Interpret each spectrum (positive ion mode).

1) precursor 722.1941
strong (>30%): 147.0441 [C9H7O2+]
medium (5-30%): 165.0550 [C9H9O3+] 281.0804 [C17H13O4+] 123.0439 [C7H7O2+] 181.0496 [C9H9O4+] 307.0599 [C18H11O5+] 279.0652 [C17H11O4+] 139.0386 [C7H7O3+]
weak (<5%): 717.8646 203.8879 235.0766 [C16H11O2+] 119.0490 [C8H7O+] 85.9792 130.8635 78.0713
Annotation: Ion formula probably C32H36NO18+. Another ion of the same compound would help confirm this. Confidence 0.81. tR 5.4 min.

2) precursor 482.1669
strong (>30%): 259.0965 [C15H15O4+] 163.0389 [C9H7O3+] 97.0652 [C6H9O+]
medium (5-30%): 215.0702 [C13H11O3+] 189.0910 [C12H13O2+] 213.0906 [C14H13O2+] 231.1016 [C14H15O3+] 95.0497 [C6H7O+] 217.0859 [C13H13O3+] 241.0854 [C15H13O3+] 336.6512 189.0391 [C7H9O6+] 217.9940 [C6H4NO8+] 286.2029 457.9807 370.2483 298.2193 77.0928
Annotation: Ion formula probably C22H28NO11+. A better scan would help confirm this. Confidence 0.55. tR 5.7 min.

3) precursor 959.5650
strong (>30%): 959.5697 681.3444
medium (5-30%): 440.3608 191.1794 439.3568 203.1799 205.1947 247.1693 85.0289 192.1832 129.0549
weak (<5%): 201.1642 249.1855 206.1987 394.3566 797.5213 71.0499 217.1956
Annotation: Low-mass fragments fit 129.0549 C6H9O3+, 85.0289 C4H5O2+, 71.0499 C4H7O+. No confident formula. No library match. tR 6.2 min.

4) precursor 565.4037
strong (>30%): 565.4035 [C40H53O2+ (precursor)] 221.1529 119.0857 [C9H11+] 133.1012 [C10H13+] 121.1014 [C9H13+]
medium (5-30%): 157.1011 [C12H13+] 145.1011 [C11H13+] 173.1323 [C13H17+] 171.1168 [C13H15+] 209.1324 [C16H17+] 185.1321 [C14H17+] 95.0860 [C7H11+] 109.1014 [C8H13+] 107.0858 [C8H11+] 165.0909 [C10H13O2+] 93.0703 [C7H9+] 159.1168 [C12H15+] 135.1168 [C10H15+]
Annotation: The ion is C40H53O2+. Likely class: Prenol lipids. Confidence 0.99. tR 7.6 min.

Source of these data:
Sample origin: Tradescantia pallida
Instrument: Orbitrap Fusion
Material: leaf
Setting: botanical garden, adult live plants
Title: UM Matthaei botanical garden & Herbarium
Keywords: Plant peptides
